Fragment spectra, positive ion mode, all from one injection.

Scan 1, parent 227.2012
95.086   0.6 = C7H11+
100.112   1.0
123.081   0.6 = C8H11O+
227.202   100.0 = precursor
Assignment: Best ion formula, uncertain: C14H27O2+. Observed at 6.9 min.
Possible structures for C14H26O2 [M+H]+ (probability): tetradecane-7,8-dione, CCCCCCC(=O)C(=O)CCCCCC 0.26; not listed 0.74

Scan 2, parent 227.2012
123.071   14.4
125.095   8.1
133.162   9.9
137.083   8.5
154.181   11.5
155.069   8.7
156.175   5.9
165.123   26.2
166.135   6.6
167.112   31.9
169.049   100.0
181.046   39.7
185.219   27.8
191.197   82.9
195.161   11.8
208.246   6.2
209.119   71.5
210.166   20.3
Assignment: Best ion formula, uncertain: C14H27O2+. This scan alone may not settle the call. Much of the strong signal is not assigned to this ion. Observed at 6.9 min.

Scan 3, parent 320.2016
95.085   2.3
97.066   2.7
105.070   100.0 = C8H9+
109.102   4.7 = C8H13+
113.061   4.0
121.065   2.1
123.081   4.5 = C8H11O+
123.117   2.6
137.133   2.3
138.092   8.4 = C8H12NO+
150.042   10.2
164.109   3.3
214.124   2.4
222.064   2.2
301.116   2.6
302.214   7.0
302.252   5.0
320.198   37.9
Assignment: Best ion formula, uncertain: C22H26NO+. Observed at 6.8 min.

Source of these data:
Sample origin: Homo sapiens
MS platform: LTQ Orbitrap Velos
Study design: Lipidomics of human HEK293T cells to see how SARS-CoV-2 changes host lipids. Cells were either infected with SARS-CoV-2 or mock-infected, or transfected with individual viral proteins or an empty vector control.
Treatment: mock infection
Time: 24 h
Strain: HEK293T-ACE2
Material: cells
Dataset: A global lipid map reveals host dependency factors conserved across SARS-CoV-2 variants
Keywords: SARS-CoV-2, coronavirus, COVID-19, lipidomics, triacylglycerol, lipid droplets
